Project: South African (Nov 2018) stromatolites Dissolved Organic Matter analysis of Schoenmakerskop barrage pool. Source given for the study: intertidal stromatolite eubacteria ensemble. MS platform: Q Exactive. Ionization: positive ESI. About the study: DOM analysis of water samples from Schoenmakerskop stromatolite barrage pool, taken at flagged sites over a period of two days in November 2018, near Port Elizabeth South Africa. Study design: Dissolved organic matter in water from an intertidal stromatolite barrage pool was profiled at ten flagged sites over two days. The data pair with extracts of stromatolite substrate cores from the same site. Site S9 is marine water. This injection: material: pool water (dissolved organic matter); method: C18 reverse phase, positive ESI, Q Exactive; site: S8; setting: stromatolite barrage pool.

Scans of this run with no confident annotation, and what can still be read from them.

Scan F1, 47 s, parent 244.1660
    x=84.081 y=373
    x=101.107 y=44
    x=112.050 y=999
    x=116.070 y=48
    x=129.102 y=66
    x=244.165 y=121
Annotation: [M+H]+ of C11H21N3O3; a weak lead is Lysylproline, NCCCCC(N)C(=O)N1CCCC1C(=O)O or something close to it. Estimated probability 0.58.
Ranked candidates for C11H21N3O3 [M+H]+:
  Lysylproline, NCCCCC(N)C(=O)N1CCCC1C(=O)O: 0.23
  not listed: 0.77
Peak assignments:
  m/z 244.165 precursor
  m/z 129.102 C6H13N2O+
  m/z 116.070 C5H10NO2+
  m/z 112.050 C4H6N3O+
  m/z 101.107 C5H13N2+
  m/z 84.081 C5H10N+

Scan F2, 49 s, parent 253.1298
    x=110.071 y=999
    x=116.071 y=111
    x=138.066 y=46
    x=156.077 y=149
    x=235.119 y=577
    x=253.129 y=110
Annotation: [M+H]+ of C11H16N4O3; a weak lead is Histidylproline, NC(Cc1c[nH]cn1)C(=O)N1CCCC1C(=O)O or something close to it. Estimated probability 0.54.
Ranked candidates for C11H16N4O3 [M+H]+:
  Histidylproline, NC(Cc1c[nH]cn1)C(=O)N1CCCC1C(=O)O: 0.54
  Pro-His, O=C(O)C(Cc1cnc[nH]1)NC(=O)C1CCCN1: 0.03
  not listed: 0.43
Peak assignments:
  m/z 253.129 precursor
  m/z 235.119 C11H15N4O2+
  m/z 156.077 C6H10N3O2+
  m/z 138.066 C6H8N3O+
  m/z 116.071 C5H10NO2+
  m/z 110.071 C5H8N3+

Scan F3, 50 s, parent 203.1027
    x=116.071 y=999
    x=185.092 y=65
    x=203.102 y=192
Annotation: [M+H]+ of C8H14N2O4; a weak lead is Ser-Pro, NC(CO)C(=O)N1CCCC1C(=O)O or something close to it. Likely class: Carboxylic acids and derivatives. Estimated probability 0.56.
Ranked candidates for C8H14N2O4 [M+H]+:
  Ser-Pro, NC(CO)C(=O)N1CCCC1C(=O)O: 0.56
  not listed: 0.44
Peak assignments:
  m/z 203.102 precursor
  m/z 185.092 C8H13N2O3+
  m/z 116.071 C5H10NO2+

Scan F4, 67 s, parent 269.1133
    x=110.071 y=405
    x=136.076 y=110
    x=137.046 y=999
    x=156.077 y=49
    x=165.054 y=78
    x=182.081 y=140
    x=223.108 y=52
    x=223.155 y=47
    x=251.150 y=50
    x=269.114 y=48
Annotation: Tentative composition C12H17N2O5+.

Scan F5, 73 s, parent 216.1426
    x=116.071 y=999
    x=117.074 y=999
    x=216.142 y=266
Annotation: Ion formula C10H19N2O3+; adduct and structure open. The selected precursor is its M+1 isotope peak.

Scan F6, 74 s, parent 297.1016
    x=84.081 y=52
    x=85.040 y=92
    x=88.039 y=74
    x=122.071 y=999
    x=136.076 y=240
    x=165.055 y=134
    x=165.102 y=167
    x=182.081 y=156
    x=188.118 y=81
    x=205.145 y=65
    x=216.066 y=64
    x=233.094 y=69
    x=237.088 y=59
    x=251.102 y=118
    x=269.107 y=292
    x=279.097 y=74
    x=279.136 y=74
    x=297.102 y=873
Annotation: Tentative composition C12H17N4O3S+. Estimated probability 0.58.
Peak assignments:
  m/z 297.102 precursor
  m/z 269.107 C11H17N4O2S+
  m/z 205.145 C11H17N4+
  m/z 188.118 C11H14N3+
  m/z 182.081 C9H12NO3+
  m/z 165.102 C9H13N2O+
  m/z 165.055 C9H9O3+
  m/z 136.076 C8H10NO+
  m/z 122.071 C6H8N3+
  m/z 88.039 C3H6NO2+
  m/z 85.040 C3H5N2O+
  m/z 84.081 C5H10N+

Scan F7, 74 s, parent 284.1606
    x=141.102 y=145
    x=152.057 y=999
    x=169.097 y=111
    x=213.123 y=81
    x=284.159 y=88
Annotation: Ion formula C13H22N3O4+; adduct and structure open.

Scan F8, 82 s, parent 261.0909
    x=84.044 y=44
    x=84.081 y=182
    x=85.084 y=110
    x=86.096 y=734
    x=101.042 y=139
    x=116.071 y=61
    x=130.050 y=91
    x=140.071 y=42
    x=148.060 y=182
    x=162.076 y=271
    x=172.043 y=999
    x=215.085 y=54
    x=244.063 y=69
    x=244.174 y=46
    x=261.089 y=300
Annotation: C10H17N2O4S+; most likely C10H16N2O4S as [M+H]+. No structure assigned. Likely class: Carboxylic acids and derivatives. A better scan would help confirm this. Estimated probability 0.84.
Peak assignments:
  m/z 261.089 precursor
  m/z 244.063 C10H14NO4S+
  m/z 215.085 C9H15N2O2S+
  m/z 172.043 C7H10NO2S+
  m/z 162.076 C6H12NO4+
  m/z 148.060 C5H10NO4+
  m/z 140.071 C7H10NO2+
  m/z 130.050 C5H8NO3+
  m/z 116.071 C5H10NO2+
  m/z 101.042 C5H9S+
  m/z 86.096 C5H12N+
  m/z 84.081 C5H10N+
  m/z 84.044 C4H6NO+

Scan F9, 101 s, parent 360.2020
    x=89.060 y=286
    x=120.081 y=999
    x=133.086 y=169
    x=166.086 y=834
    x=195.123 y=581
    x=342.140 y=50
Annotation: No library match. Tentative formulas, best first: C17H30NO7+, score 0.75. If C17H30NO7+: fragments: 195.123 C8H19O5+, 166.086 C9H12NO2+, 89.060 C4H9O2+.

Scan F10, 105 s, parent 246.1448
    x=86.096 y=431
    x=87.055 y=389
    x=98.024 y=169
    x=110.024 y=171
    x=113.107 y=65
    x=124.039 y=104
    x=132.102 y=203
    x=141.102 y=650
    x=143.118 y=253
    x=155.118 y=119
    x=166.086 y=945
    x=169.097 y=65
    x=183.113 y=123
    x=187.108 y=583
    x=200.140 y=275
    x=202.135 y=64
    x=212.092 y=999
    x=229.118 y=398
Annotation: C10H20N3O4+; most likely C10H19N3O4 as [M+H]+. No structure assigned. Likely class: Carboxylic acids and derivatives. Estimated probability 0.98.
Ranked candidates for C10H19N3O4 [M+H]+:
  Asparaginyl-Isoleucine, CCC(C)C(NC(=O)C(N)CC(N)=O)C(=O)O: 0.18
  Asn-Leu, CC(C)CC(NC(=O)C(N)CC(N)=O)C(=O)O: 0.04
  not listed: 0.78
Peak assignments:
  m/z 229.118 C10H17N2O4+
  m/z 200.140 C9H18N3O2+
  m/z 187.108 C8H15N2O3+
  m/z 183.113 C9H15N2O2+
  m/z 169.097 C8H13N2O2+
  m/z 166.086 C9H12NO2+
  m/z 155.118 C8H15N2O+
  m/z 143.118 C7H15N2O+
  m/z 141.102 C7H13N2O+
  m/z 132.102 C6H14NO2+
  m/z 124.039 C6H6NO2+
  m/z 113.107 C6H13N2+
  m/z 110.024 C5H4NO2+
  m/z 98.024 C4H4NO2+
  m/z 87.055 C3H7N2O+
  m/z 86.096 C5H12N+

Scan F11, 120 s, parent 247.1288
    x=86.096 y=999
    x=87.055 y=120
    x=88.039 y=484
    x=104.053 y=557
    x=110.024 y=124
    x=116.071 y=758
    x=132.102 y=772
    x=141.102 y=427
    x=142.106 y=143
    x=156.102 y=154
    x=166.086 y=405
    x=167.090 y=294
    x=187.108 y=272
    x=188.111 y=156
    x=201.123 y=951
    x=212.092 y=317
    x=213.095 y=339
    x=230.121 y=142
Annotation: [M+H]+ of C10H18N2O5; a weak lead is Asp-Ile, CCC(C)C(NC(=O)C(N)CC(=O)O)C(=O)O or something close to it. Likely class: Carboxylic acids and derivatives. Estimated probability 0.60.
Ranked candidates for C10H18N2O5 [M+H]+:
  Asp-Ile, CCC(C)C(NC(=O)C(N)CC(=O)O)C(=O)O: 0.60
  aspartylleucine, CC(C)CC(NC(=O)C(N)CC(=O)O)C(=O)O: 0.11
  not listed: 0.29
Peak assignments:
  m/z 212.092 C10H14NO4+
  m/z 201.123 C9H17N2O3+
  m/z 187.108 C8H15N2O3+
  m/z 166.086 C9H12NO2+
  m/z 156.102 C8H14NO2+
  m/z 141.102 C7H13N2O+
  m/z 132.102 C6H14NO2+
  m/z 116.071 C5H10NO2+
  m/z 110.024 C5H4NO2+
  m/z 88.039 C3H6NO2+
  m/z 87.055 C3H7N2O+
  m/z 86.096 C5H12N+

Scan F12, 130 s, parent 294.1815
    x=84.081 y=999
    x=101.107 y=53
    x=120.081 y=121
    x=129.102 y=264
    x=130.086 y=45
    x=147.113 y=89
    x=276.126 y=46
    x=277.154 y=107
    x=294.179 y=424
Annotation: [M+H]+ of C15H23N3O3; a weak lead is Lysylphenylalanine, NCCCCC(N)C(=O)NC(Cc1ccccc1)C(=O)O or something close to it. Likely class: Carboxylic acids and derivatives. Estimated probability 0.57.
Ranked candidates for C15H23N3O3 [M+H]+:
  Lysylphenylalanine, NCCCCC(N)C(=O)NC(Cc1ccccc1)C(=O)O: 0.57
  phenylalanyllysine, NCCCCC(NC(=O)C(N)Cc1ccccc1)C(=O)O: 0.06
  not listed: 0.37
Peak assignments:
  m/z 294.179 precursor
  m/z 277.154 C15H21N2O3+
  m/z 147.113 C6H15N2O2+
  m/z 130.086 C6H12NO2+
  m/z 129.102 C6H13N2O+
  m/z 120.081 C8H10N+
  m/z 101.107 C5H13N2+
  m/z 84.081 C5H10N+

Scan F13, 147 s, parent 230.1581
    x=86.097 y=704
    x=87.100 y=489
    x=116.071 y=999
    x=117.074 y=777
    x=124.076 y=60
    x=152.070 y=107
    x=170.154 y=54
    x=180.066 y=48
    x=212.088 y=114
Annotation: [M+H]+ of C11H20N2O3; a weak lead is H-Ile-Pro-OH, CCC(C)C(N)C(=O)N1CCCC1C(=O)O or something close to it. Likely class: Carboxylic acids and derivatives. The selected precursor is its M+1 isotope peak. Estimated probability 0.63.

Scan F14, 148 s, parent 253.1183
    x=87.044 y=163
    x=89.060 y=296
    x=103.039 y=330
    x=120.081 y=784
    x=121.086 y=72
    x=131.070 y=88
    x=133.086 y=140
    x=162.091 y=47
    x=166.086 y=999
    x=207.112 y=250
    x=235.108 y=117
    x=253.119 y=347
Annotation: [M+H]+ of C12H16N2O4; probably Ser-phe, NC(CO)C(=O)NC(Cc1ccccc1)C(=O)O or a near isomer. Likely class: Carboxylic acids and derivatives. Estimated probability 0.87.
Ranked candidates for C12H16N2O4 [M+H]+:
  Ser-phe, NC(CO)C(=O)NC(Cc1ccccc1)C(=O)O: 0.87
  not listed: 0.13
Peak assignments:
  m/z 253.119 precursor
  m/z 235.108 C12H15N2O3+
  m/z 207.112 C11H15N2O2+
  m/z 166.086 C9H12NO2+
  m/z 162.091 C10H12NO+
  m/z 131.070 C6H11O3+
  m/z 120.081 C8H10N+
  m/z 103.039 C4H7O3+
  m/z 89.060 C4H9O2+
  m/z 87.044 C4H7O2+

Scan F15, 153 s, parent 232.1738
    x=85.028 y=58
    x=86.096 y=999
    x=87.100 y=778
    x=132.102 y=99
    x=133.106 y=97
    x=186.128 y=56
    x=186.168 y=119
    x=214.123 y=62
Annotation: [M+H]+ of C11H22N2O3; a weak lead is H-Ile-Val-OH, CCC(C)C(N)C(=O)NC(C(=O)O)C(C)C or something close to it. The selected precursor is its M+1 isotope peak. Estimated probability 0.54.

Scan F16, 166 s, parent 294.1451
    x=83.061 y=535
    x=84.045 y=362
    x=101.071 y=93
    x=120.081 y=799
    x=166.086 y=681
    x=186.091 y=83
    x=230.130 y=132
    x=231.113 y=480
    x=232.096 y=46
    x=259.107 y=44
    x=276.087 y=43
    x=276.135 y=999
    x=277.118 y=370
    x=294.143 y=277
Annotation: [M+H]+ of C14H19N3O4; a weak lead is Gln-Phe, NC(=O)CCC(N)C(=O)NC(Cc1ccccc1)C(=O)O or something close to it. Estimated probability 0.68.
Ranked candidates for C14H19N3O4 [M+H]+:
  Gln-Phe, NC(=O)CCC(N)C(=O)NC(Cc1ccccc1)C(=O)O: 0.68
  not listed: 0.32
Peak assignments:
  m/z 294.143 precursor
  m/z 277.118 C14H17N2O4+
  m/z 276.135 C14H18N3O3+
  m/z 259.107 C14H15N2O3+
  m/z 232.096 C13H14NO3+
  m/z 231.113 C13H15N2O2+
  m/z 186.091 C12H12NO+
  m/z 166.086 C9H12NO2+
  m/z 120.081 C8H10N+
  m/z 101.071 C4H9N2O+
  m/z 84.045 C4H6NO+
  m/z 83.061 C4H7N2+

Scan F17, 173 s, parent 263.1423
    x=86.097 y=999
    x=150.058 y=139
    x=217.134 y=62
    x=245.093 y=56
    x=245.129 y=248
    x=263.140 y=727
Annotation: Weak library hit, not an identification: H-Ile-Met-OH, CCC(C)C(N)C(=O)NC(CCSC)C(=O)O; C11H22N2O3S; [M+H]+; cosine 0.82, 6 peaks. Tentative formulas, best first: C11H23N2O3S+, score 0.85. If right, neutral C11H22N2O3S, [M+H]+. If C11H23N2O3S+: main product ions: 150.058 C5H12NO2S+, 86.097 C5H12N+.

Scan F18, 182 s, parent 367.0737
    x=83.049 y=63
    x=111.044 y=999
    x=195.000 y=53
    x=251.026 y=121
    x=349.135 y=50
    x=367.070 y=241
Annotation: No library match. Tentative formulas, best first: C10H15N4O11+, score 0.10. Low-mass fragments fit 111.044 C6H7O2+, 83.049 C5H7O+.

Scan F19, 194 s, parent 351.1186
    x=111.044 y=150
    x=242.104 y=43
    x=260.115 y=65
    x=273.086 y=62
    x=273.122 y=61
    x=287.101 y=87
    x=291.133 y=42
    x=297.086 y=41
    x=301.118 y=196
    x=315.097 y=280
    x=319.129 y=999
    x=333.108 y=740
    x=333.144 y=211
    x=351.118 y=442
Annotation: Ion formula C16H19N2O7+; adduct and structure open.

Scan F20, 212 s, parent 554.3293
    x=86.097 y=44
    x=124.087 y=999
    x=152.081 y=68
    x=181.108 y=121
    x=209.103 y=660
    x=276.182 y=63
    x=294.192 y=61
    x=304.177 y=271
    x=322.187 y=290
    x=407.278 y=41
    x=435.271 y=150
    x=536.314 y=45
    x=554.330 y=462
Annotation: C25H44N7O7+; most likely C25H43N7O7 as [M+H]+. No structure assigned. Likely class: Polypeptides. Estimated probability 0.77.
Peak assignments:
  m/z 554.330 precursor
  m/z 435.271 C21H35N6O4+
  m/z 322.187 C15H24N5O3+
  m/z 304.177 C15H22N5O2+
  m/z 276.182 C14H22N5O+
  m/z 209.103 C9H13N4O2+
  m/z 181.108 C8H13N4O+
  m/z 152.081 C7H10N3O+
  m/z 124.087 C6H10N3+
  m/z 86.097 C5H12N+

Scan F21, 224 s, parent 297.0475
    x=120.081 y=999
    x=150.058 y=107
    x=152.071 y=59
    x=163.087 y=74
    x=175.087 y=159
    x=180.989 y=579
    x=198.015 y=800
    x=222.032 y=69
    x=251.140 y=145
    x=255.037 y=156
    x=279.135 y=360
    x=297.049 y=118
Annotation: C11H13N4O2S2+; most likely C11H12N4O2S2 as [M+H]+. No structure assigned. A better scan would help confirm this. Estimated probability 0.82.
Ranked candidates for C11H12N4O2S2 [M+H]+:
  CC(=O)NCC(=O)NCc1nc(-c2nccs2)cs1 (in silico): 0.12
  not listed: 0.88
Peak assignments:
  m/z 297.049 precursor
  m/z 255.037 C9H11N4OS2+
  m/z 222.032 C9H8N3O2S+
  m/z 198.015 C7H8N3S2+
  m/z 180.989 C7H5N2S2+
  m/z 175.087 C10H11N2O+
  m/z 163.087 C9H11N2O+
  m/z 152.071 C8H10NO2+
  m/z 120.081 C8H10N+

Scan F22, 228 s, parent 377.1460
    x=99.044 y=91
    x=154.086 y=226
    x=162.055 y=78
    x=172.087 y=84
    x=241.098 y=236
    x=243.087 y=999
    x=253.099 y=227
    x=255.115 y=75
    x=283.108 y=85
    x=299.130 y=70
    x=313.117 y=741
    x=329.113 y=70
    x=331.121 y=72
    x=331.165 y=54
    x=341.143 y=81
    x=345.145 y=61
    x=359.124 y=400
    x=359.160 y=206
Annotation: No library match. No confident formula. Low-mass fragments fit 172.087 C10H10N3+, 154.086 C8H12NO2+, 99.044 C5H7O2+.

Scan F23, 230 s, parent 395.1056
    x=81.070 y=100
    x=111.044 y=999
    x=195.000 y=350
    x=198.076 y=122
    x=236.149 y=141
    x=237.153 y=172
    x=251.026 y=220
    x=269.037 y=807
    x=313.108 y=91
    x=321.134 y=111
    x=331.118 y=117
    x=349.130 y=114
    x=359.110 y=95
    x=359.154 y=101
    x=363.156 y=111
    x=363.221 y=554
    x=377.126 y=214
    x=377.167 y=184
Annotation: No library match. No confident formula. Low-mass fragments fit 111.044 C6H7O2+, 81.070 C6H9+.

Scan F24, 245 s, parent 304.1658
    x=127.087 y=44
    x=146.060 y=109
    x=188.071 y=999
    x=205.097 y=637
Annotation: [M+H]+ of C16H21N3O3; a weak lead is Val-trp, CC(C)C(N)C(=O)NC(Cc1c[nH]c2ccccc12)C(=O)O or something close to it. Likely class: Carboxylic acids and derivatives. Estimated probability 0.61.
Ranked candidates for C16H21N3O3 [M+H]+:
  Val-trp, CC(C)C(N)C(=O)NC(Cc1c[nH]c2ccccc12)C(=O)O: 0.61
  2-(2-aminopentanoylamino)-3-(1H-indol-3-yl)propanoic acid, CCCC(N)C(=O)NC(Cc1c[nH]c2ccccc12)C(=O)O: 0.05
  NCCCCC(=O)NC(Cc1c[nH]c2ccccc12)C(=O)O (in silico): 0.03
  not listed: 0.31
Peak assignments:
  m/z 205.097 C11H13N2O2+
  m/z 188.071 C11H10NO2+
  m/z 146.060 C9H8NO+
  m/z 127.087 C6H11N2O+

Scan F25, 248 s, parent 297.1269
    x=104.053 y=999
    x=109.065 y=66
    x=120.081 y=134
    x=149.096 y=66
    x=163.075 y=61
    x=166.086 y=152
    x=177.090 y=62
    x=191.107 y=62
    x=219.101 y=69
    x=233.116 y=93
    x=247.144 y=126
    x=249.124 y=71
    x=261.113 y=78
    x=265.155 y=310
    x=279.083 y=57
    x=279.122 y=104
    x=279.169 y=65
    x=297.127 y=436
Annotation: [M+H]+ of C14H20N2O3S; probably H-Met-Phe-OH, CSCCC(N)C(=O)NC(Cc1ccccc1)C(=O)O or a near isomer. Estimated probability 0.83.
Ranked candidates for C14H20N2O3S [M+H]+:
  H-Met-Phe-OH, CSCCC(N)C(=O)NC(Cc1ccccc1)C(=O)O: 0.33
  not listed: 0.67
Peak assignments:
  m/z 297.127 precursor
  m/z 265.155 C14H21N2O3+
  m/z 249.124 C13H17N2O3+
  m/z 247.144 C14H19N2O2+
  m/z 233.116 C14H17O3+
  m/z 219.101 C13H15O3+
  m/z 191.107 C12H15O2+
  m/z 177.090 C11H13O2+
  m/z 166.086 C9H12NO2+
  m/z 163.075 C10H11O2+
  m/z 149.096 C10H13O+
  m/z 120.081 C8H10N+
  m/z 109.065 C7H9O+
  m/z 104.053 C4H10NS+
